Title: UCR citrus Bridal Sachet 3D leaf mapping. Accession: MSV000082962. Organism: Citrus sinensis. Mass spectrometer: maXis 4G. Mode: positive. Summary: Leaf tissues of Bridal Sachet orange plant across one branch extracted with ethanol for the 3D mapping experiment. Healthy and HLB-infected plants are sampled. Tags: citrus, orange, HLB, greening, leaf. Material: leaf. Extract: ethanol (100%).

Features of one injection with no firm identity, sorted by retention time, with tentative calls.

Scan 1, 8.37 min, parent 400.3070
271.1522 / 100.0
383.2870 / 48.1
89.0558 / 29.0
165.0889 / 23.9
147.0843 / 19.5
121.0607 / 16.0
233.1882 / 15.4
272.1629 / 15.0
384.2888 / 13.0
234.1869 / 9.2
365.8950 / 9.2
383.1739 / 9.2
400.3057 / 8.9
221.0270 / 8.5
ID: Ion formula probably C22H42NO5+.

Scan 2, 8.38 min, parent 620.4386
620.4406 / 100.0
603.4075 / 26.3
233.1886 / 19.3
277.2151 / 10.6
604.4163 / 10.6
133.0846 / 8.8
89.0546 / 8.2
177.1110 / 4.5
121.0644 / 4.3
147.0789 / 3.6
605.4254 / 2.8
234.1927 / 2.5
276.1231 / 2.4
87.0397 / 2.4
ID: Precursor loses NH3 to 603.4075. [M+NH4]+ of C32H58O10; best candidate, uncertain: Igepal CA, CC(C)(C)CC(C)(C)c1ccc(OCCOCCOCCOCCOCCOCCOCCOCCOCCO)cc1.
Chance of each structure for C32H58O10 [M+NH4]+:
Igepal CA, CC(C)(C)CC(C)(C)c1ccc(OCCOCCOCCOCCOCCOCCOCCOCCOCCO)cc1: 57%
CCCCCCCCc1ccc(OCCOCCOCCOCCOCCOCCOCCOCCOCCO)cc1: 13%
other: 30%

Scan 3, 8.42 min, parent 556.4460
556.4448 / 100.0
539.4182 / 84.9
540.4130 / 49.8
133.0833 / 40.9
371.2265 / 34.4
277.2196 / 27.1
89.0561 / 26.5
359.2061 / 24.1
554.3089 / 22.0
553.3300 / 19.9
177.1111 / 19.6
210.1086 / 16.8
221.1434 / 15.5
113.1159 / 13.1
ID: Precursor loses NH3 to 539.4182. Ion formula probably C28H62NO9+. A better scan would help confirm this.

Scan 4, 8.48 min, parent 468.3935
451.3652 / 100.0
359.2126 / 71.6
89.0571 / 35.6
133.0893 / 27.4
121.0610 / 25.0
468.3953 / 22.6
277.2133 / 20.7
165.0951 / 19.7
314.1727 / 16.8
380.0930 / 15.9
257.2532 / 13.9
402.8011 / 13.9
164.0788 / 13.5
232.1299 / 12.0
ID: Precursor loses NH3 to 451.3652. Ion formula probably C24H54NO7+. A better scan would help confirm this. Much of the strong signal is not assigned to this ion.

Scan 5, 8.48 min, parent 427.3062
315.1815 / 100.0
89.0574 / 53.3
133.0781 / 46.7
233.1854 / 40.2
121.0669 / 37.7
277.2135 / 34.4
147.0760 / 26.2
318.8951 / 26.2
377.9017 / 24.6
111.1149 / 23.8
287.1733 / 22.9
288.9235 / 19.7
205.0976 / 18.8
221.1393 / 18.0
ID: Ion formula probably C24H43O6+. This ion alone may not settle the call. Much of the strong signal is not assigned to this ion.

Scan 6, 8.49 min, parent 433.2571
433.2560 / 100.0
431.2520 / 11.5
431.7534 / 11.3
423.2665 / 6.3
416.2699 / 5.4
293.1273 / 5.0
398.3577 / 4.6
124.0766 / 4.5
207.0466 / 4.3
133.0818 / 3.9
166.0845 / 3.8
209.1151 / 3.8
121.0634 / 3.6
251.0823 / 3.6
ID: The ion is C23H38NaO6+. This ion alone may not settle the call.

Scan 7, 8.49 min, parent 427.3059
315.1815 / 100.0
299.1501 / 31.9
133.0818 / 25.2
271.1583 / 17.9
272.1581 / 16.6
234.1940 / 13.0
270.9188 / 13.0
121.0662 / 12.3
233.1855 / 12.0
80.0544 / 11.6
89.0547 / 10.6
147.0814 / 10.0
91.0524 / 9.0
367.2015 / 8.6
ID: Ion formula probably C24H43O6+. This ion alone may not settle the call.

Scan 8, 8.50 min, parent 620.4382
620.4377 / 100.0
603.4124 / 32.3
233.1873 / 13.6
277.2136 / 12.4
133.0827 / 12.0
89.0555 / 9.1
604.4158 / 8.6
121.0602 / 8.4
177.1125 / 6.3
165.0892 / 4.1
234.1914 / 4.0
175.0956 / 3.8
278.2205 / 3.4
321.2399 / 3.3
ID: Precursor loses NH3 to 603.4124. [M+NH4]+ of C32H58O10; best candidate, uncertain: Igepal CA, CC(C)(C)CC(C)(C)c1ccc(OCCOCCOCCOCCOCCOCCOCCOCCOCCO)cc1.
Chance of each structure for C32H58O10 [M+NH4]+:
Igepal CA, CC(C)(C)CC(C)(C)c1ccc(OCCOCCOCCOCCOCCOCCOCCOCCOCCO)cc1: 57%
CCCCCCCCc1ccc(OCCOCCOCCOCCOCCOCCOCCOCCOCCO)cc1: 13%
other: 30%

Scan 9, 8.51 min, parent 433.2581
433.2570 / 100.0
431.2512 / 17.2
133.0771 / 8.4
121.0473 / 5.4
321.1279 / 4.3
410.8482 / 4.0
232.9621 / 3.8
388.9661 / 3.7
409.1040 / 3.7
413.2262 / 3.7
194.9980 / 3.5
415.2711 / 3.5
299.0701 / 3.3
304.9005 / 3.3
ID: Ion formula probably C23H38NaO6+. This ion alone may not settle the call.

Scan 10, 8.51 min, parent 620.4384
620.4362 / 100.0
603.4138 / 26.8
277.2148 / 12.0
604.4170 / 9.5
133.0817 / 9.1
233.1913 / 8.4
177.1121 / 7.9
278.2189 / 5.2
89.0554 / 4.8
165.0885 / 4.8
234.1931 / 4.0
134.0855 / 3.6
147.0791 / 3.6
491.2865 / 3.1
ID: Precursor loses NH3 to 603.4138. [M+NH4]+ of C32H58O10; best candidate, uncertain: Igepal CA, CC(C)(C)CC(C)(C)c1ccc(OCCOCCOCCOCCOCCOCCOCCOCCOCCO)cc1.
Chance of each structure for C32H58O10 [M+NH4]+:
Igepal CA, CC(C)(C)CC(C)(C)c1ccc(OCCOCCOCCOCCOCCOCCOCCOCCOCCO)cc1: 57%
CCCCCCCCc1ccc(OCCOCCOCCOCCOCCOCCOCCOCCOCCO)cc1: 13%
other: 30%

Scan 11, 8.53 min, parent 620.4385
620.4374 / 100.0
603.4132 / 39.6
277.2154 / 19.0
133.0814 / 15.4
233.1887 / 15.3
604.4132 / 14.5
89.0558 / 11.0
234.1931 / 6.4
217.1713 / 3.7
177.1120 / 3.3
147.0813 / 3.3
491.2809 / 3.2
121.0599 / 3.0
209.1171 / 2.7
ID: Precursor loses NH3 to 603.4132. [M+NH4]+ of C32H58O10; best candidate, uncertain: Igepal CA, CC(C)(C)CC(C)(C)c1ccc(OCCOCCOCCOCCOCCOCCOCCOCCOCCO)cc1.
Chance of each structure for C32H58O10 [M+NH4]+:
Igepal CA, CC(C)(C)CC(C)(C)c1ccc(OCCOCCOCCOCCOCCOCCOCCOCCOCCO)cc1: 58%
CCCCCCCCc1ccc(OCCOCCOCCOCCOCCOCCOCCOCCOCCO)cc1: 13%
other: 29%

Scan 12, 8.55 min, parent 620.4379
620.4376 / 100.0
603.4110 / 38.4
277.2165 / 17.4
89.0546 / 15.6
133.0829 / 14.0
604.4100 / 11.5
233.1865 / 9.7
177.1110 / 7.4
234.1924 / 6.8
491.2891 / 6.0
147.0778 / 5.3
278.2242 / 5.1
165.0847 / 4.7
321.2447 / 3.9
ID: Precursor loses NH3 to 603.4110. [M+NH4]+ of C32H58O10; best candidate, uncertain: Igepal CA, CC(C)(C)CC(C)(C)c1ccc(OCCOCCOCCOCCOCCOCCOCCOCCOCCO)cc1. Class: Benzene and substituted derivatives.
Chance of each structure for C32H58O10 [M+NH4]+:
Igepal CA, CC(C)(C)CC(C)(C)c1ccc(OCCOCCOCCOCCOCCOCCOCCOCCOCCO)cc1: 58%
CCCCCCCCc1ccc(OCCOCCOCCOCCOCCOCCOCCOCCOCCO)cc1: 13%
other: 29%

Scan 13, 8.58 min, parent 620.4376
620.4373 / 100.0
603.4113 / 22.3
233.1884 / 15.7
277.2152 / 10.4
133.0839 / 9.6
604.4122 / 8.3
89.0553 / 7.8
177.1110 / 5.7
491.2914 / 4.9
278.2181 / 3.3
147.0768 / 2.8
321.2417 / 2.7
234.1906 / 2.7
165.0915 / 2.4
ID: Precursor loses NH3 to 603.4113. [M+NH4]+ of C32H58O10; best candidate, uncertain: Igepal CA, CC(C)(C)CC(C)(C)c1ccc(OCCOCCOCCOCCOCCOCCOCCOCCOCCO)cc1.
Chance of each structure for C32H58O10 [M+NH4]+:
Igepal CA, CC(C)(C)CC(C)(C)c1ccc(OCCOCCOCCOCCOCCOCCOCCOCCOCCO)cc1: 58%
CCCCCCCCc1ccc(OCCOCCOCCOCCOCCOCCOCCOCCOCCO)cc1: 13%
other: 29%

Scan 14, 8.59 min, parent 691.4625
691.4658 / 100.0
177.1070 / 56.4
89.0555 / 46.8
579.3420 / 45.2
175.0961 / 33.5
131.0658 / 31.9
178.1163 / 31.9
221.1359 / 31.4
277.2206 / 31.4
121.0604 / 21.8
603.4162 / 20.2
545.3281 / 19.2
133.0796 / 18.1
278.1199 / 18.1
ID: Ion formula probably C36H67O12+. A better scan would help confirm this. Much of the strong signal is not assigned to this ion.

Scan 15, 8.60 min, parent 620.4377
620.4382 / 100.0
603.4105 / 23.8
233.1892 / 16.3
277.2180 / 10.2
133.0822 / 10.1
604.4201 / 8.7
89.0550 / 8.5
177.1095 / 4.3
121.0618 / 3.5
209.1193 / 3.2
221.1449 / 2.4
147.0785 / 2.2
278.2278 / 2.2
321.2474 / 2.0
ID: Precursor loses NH3 to 603.4105. [M+NH4]+ of C32H58O10; best candidate, uncertain: Igepal CA, CC(C)(C)CC(C)(C)c1ccc(OCCOCCOCCOCCOCCOCCOCCOCCOCCO)cc1.
Chance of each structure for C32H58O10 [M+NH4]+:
Igepal CA, CC(C)(C)CC(C)(C)c1ccc(OCCOCCOCCOCCOCCOCCOCCOCCOCCO)cc1: 56%
CCCCCCCCc1ccc(OCCOCCOCCOCCOCCOCCOCCOCCOCCO)cc1: 13%
other: 31%
